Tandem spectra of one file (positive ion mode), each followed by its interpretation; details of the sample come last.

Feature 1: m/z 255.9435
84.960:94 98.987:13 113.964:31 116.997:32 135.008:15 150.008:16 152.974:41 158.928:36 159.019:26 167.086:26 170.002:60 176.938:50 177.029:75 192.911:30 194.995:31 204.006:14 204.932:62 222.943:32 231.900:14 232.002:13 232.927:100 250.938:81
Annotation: Likely inorganic or metal-containing ion. A better scan would help confirm this. Estimated probability 0.78. It comes off at 12.0 min.

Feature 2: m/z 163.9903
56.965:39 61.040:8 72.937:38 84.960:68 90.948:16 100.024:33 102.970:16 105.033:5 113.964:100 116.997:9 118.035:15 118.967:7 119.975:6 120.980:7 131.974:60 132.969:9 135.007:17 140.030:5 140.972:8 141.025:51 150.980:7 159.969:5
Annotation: Likely inorganic or metal-containing ion. Estimated probability 0.80. It comes off at 12.0 min.

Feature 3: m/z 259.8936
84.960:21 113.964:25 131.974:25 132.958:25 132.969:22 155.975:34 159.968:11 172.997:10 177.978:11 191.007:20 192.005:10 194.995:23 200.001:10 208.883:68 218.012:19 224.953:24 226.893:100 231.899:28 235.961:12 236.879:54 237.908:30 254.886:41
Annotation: Likely inorganic or metal-containing ion. Estimated probability 0.80. It comes off at 12.1 min.

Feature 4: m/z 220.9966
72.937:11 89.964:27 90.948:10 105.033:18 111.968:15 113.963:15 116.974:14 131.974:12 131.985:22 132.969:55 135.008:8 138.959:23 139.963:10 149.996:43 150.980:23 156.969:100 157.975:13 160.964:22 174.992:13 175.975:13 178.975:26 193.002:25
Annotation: Likely inorganic or metal-containing ion. Estimated probability 0.80. It comes off at 12.0 min.

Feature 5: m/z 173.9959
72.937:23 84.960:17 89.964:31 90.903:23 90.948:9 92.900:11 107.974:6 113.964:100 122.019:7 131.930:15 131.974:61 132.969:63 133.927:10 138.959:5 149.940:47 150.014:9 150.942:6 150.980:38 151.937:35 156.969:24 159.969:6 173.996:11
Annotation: Likely inorganic or metal-containing ion. Estimated probability 0.80. It comes off at 12.1 min.

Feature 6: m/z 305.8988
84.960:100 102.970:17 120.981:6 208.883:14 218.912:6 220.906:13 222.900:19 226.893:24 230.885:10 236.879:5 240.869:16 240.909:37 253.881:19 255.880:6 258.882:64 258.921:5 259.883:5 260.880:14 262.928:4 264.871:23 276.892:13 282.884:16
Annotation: Likely inorganic or metal-containing ion. Estimated probability 0.80. It comes off at 12.0 min.

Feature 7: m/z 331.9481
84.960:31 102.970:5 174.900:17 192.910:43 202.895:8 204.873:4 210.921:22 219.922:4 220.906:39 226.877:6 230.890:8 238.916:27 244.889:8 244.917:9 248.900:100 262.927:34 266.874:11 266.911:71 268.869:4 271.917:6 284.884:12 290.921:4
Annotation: Likely inorganic or metal-containing ion. Estimated probability 0.80. It comes off at 12.0 min.

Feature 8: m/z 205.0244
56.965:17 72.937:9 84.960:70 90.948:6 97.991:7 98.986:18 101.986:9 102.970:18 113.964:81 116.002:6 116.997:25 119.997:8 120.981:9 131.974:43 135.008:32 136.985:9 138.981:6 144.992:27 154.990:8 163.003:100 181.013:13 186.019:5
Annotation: Likely inorganic or metal-containing ion. Estimated probability 0.80. It comes off at 12.0 min.

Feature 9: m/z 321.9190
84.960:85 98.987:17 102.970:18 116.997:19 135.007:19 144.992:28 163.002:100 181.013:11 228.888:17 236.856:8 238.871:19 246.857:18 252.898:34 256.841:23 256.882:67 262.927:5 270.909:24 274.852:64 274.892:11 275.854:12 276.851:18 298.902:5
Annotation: Likely inorganic or metal-containing ion. Estimated probability 0.80. It comes off at 12.0 min.

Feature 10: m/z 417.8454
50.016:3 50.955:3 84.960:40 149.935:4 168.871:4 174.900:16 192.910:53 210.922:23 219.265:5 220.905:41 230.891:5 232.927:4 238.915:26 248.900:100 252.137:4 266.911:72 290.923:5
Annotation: Likely inorganic or metal-containing ion. Estimated probability 0.80. It comes off at 12.0 min.

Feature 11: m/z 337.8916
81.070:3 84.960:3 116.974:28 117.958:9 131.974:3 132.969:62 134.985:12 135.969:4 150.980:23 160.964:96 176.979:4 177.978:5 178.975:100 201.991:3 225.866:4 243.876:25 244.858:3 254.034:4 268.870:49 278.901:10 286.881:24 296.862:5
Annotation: Likely inorganic or metal-containing ion. Estimated probability 0.80. It comes off at 12.1 min.

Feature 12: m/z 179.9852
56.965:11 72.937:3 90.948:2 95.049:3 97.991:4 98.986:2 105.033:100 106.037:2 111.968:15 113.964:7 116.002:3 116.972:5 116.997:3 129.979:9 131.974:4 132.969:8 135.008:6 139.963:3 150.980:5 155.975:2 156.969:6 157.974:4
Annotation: Likely inorganic or metal-containing ion. Estimated probability 0.80. It comes off at 12.0 min.

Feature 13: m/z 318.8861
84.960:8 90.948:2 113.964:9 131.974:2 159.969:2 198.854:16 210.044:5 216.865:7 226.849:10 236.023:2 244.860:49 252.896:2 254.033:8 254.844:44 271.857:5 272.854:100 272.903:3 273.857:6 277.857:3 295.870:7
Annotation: Likely inorganic or metal-containing ion. Estimated probability 0.80. It comes off at 12.0 min.

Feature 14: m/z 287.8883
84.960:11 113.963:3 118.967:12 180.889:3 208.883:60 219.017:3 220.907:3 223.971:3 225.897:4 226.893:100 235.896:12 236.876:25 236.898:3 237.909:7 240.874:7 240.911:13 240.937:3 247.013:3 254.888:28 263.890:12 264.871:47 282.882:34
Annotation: Likely inorganic or metal-containing ion. Estimated probability 0.80. It comes off at 11.9 min.

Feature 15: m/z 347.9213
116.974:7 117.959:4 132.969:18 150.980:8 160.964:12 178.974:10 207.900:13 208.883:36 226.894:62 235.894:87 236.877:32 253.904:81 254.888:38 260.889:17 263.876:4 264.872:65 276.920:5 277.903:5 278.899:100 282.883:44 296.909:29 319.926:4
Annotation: Likely inorganic or metal-containing ion. Estimated probability 0.80. It comes off at 12.1 min.

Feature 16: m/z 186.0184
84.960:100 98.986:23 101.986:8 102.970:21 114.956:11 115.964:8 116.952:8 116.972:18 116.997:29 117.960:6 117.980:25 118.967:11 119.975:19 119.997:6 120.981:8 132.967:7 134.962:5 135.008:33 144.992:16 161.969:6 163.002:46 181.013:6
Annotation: Likely inorganic or metal-containing ion. Estimated probability 0.80. It comes off at 12.0 min.

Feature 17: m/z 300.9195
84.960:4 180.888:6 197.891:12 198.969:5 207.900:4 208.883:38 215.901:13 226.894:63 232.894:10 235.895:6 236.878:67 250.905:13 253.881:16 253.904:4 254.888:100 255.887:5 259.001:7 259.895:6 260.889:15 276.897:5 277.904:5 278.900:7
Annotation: Likely inorganic or metal-containing ion. Estimated probability 0.80. It comes off at 12.1 min.

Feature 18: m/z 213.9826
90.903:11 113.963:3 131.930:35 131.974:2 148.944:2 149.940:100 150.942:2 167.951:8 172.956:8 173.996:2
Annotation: Likely inorganic or metal-containing ion. Estimated probability 0.80. It comes off at 12.0 min.

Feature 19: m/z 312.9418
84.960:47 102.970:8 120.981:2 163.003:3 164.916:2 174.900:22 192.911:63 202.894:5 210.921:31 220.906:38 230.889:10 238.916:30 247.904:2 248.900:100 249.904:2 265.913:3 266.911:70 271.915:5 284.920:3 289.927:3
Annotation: Likely inorganic or metal-containing ion. Estimated probability 0.80. It comes off at 12.0 min.

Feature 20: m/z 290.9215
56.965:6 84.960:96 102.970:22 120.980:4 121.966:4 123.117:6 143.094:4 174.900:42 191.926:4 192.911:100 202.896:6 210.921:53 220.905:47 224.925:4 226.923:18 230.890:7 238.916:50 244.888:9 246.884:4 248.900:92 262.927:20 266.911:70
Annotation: Likely inorganic or metal-containing ion. Estimated probability 0.80. It comes off at 12.0 min.

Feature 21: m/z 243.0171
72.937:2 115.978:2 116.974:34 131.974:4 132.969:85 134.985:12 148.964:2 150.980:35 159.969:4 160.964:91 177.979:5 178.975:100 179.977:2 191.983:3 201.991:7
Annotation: Likely inorganic or metal-containing ion. Estimated probability 0.80. It comes off at 12.1 min.

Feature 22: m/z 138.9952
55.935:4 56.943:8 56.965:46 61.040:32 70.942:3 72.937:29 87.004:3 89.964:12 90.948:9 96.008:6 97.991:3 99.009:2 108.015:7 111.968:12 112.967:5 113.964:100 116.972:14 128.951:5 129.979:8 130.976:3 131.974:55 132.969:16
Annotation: Likely inorganic or metal-containing ion. Estimated probability 0.80. It comes off at 12.0 min.

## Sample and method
Organism or sample type: Homo sapiens
Instrument: Q Exactive
Clinical group: no diabetes, overweight
Method: C18 RP-UHPLC, positive mode, Q Exactive
Material: urine
Dataset: IIN - Seed Urine Data
